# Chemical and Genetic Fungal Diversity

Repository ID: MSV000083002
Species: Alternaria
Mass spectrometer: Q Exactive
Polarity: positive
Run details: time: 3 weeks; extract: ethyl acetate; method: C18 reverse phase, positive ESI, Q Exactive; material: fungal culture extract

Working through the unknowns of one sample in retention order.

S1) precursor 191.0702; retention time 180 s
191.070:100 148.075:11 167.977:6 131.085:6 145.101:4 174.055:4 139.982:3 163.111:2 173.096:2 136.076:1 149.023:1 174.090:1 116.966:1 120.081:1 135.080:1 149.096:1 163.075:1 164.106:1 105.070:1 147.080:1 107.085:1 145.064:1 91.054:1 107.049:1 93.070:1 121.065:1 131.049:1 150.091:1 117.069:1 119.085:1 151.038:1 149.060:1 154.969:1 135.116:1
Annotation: Mass differences fit C3H6 to 149.023. Fragments with one fitting formula: 135.080 C9H11O+, 131.085 C10H11+, 121.065 C8H9O+, 119.085 C9H11+, 117.069 C9H9+, 107.049 C7H7O+, 105.070 C8H9+, 93.070 C7H9+, 91.054 C7H7+. Formula: undetermined. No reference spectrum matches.

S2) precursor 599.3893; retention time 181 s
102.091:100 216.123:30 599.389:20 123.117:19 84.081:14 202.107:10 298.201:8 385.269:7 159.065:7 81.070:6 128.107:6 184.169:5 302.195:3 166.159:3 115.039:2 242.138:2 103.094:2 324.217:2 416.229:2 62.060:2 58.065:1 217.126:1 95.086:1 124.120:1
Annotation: Candidate ion formulas, none certain: C31H55N2O9+ 0.58. If C31H55N2O9+: fragments: 385.269 C20H37N2O5+, 298.201 C16H28NO4+, 216.123 C10H18NO4+, 202.107 C9H16NO4+, 184.169 C11H22NO+, 159.065 C7H11O4+, 128.107 C7H14NO+, 123.117 C9H15+, 102.091 C5H12NO+, 84.081 C5H10N+, 81.070 C6H9+. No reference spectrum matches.

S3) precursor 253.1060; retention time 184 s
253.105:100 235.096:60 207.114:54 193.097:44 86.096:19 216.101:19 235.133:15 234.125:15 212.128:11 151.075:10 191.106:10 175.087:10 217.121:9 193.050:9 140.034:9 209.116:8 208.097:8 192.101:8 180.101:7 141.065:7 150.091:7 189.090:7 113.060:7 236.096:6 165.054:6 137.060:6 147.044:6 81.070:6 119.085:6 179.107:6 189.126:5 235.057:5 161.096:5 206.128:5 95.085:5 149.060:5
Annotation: Mass differences fit H2O to 235.096, CO2 to 209.116, CH2O2 + H2O to 189.090. Fragments with one fitting formula: 150.091 C9H12NO+, 119.085 C9H11+, 113.060 C6H9O2+, 95.085 C7H11+, 86.096 C5H12N+, 81.070 C6H9+. Formula: undetermined. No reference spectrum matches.

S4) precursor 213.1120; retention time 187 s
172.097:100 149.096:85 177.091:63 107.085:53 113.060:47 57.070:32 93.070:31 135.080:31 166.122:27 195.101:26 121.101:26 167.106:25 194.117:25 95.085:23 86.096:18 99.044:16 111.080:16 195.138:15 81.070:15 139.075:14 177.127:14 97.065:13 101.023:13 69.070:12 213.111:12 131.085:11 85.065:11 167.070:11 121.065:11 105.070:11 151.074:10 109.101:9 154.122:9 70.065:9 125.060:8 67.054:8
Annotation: Mass differences fit H2O to 195.101, 2 H2O to 177.091, CH2O2 to 167.106, CH2O2 + H2O to 149.096. Fragments with one fitting formula: 172.097 C8H14NO3+, 149.096 C10H13O+, 135.080 C9H11O+, 125.060 C7H9O2+, 121.065 C8H9O+, 113.060 C6H9O2+, 111.080 C7H11O+, 109.101 C8H13+, 107.085 C8H11+, 105.070 C8H9+, 101.023 C4H5O3+, 99.044 C5H7O2+, 97.065 C6H9O+, 95.085 C7H11+, 93.070 C7H9+, 85.065 C5H9O+, 81.070 C6H9+, 70.065 C4H8N+, 69.070 C5H9+, 67.054 C5H7+, 57.070 C4H9+. Formula: undetermined. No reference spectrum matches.

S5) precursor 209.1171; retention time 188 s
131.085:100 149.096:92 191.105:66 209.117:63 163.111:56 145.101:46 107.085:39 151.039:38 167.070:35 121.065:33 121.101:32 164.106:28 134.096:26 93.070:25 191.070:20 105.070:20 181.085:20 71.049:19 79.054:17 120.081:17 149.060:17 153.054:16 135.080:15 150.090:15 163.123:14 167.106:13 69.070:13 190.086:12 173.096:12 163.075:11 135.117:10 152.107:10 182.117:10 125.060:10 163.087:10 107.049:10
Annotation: Mass differences fit C3H6 to 167.070, CH2O2 to 163.111, C2H4O2 to 149.096, CH2O2 + H2O to 145.101. Fragments with one fitting formula: 163.123 C10H15N2+, 163.111 C11H15O+, 153.054 C8H9O3+, 152.107 C9H14NO+, 149.096 C10H13O+, 145.101 C11H13+, 135.117 C10H15+, 135.080 C9H11O+, 134.096 C9H12N+, 131.085 C10H11+, 125.060 C7H9O2+, 121.065 C8H9O+, 107.085 C8H11+, 107.049 C7H7O+, 105.070 C8H9+, 93.070 C7H9+, 79.054 C6H7+, 71.049 C4H7O+, 69.070 C5H9+. Formula: undetermined. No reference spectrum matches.

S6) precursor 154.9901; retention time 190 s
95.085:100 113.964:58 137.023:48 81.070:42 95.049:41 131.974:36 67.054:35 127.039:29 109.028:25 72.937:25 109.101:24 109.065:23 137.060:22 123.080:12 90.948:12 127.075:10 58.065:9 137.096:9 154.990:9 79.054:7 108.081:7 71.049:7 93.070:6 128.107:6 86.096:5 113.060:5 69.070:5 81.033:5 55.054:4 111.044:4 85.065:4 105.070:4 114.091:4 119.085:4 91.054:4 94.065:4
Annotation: Likely iron adduct ion: FeC4H7N2O+. A better scan would help confirm this.

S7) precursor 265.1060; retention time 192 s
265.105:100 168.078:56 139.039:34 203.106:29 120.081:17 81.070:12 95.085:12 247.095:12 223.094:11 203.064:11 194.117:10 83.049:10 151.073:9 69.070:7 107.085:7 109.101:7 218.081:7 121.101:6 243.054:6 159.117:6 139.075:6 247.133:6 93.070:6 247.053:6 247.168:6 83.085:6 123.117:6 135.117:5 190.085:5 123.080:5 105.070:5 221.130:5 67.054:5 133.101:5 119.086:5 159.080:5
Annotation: Mass differences fit H2O to 247.095. Candidate ion formulas, none certain: C14H17O5+ 0.77. If C14H17O5+: main product ions: 203.106 C13H15O2+, 159.117 C12H15+, 159.080 C11H11O+, 139.075 C8H11O2+, 139.039 C7H7O3+, 135.117 C10H15+, 133.101 C10H13+, 123.080 C8H11O+, 119.086 C9H11+, 109.101 C8H13+, 107.085 C8H11+, 105.070 C8H9+, 95.085 C7H11+, 93.070 C7H9+, 83.085 C6H11+, 83.049 C5H7O+, 81.070 C6H9+, 69.070 C5H9+, 67.054 C5H7+. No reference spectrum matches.

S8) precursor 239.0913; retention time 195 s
198.112:100 197.081:30[C10H13O4+ (loss of C2H2O)] 153.054:28[C8H9O3+ (loss of C4H6O2)] 97.065:13[C6H9O+] 133.065:12[C9H9O+] 137.060:12[C8H9O2+] 179.070:11[C10H11O3+ (loss of C2H4O2)] 109.065:11[C7H9O+] 153.091:10[C9H13O2+ (loss of C3H2O3)] 125.060:9[C7H9O2+] 151.075:9[C9H11O2+ (loss of C3H4O3)] 221.081:6[C12H13O4+ (loss of H2O)] 181.086:6[C10H13O3+ (loss of C2H2O2)] 81.070:6[C6H9+] 239.091:6[C12H15O5+ precursor] 198.083:5 79.054:5[C6H7+] 147.080:5[C10H11O+ (loss of C2H4O4)] 135.044:5[C8H7O2+] 142.050:4 199.115:4 155.070:4 125.023:4 179.119:4 139.039:4 193.086:4 123.080:4 175.075:3 107.049:3 180.101:3 175.111:3 105.070:3 180.064:3 107.085:3 139.075:3 193.120:3
Annotation: Likely formula C12H14O5 ([M+H]+, ion C12H15O5+). A better scan would help confirm this.
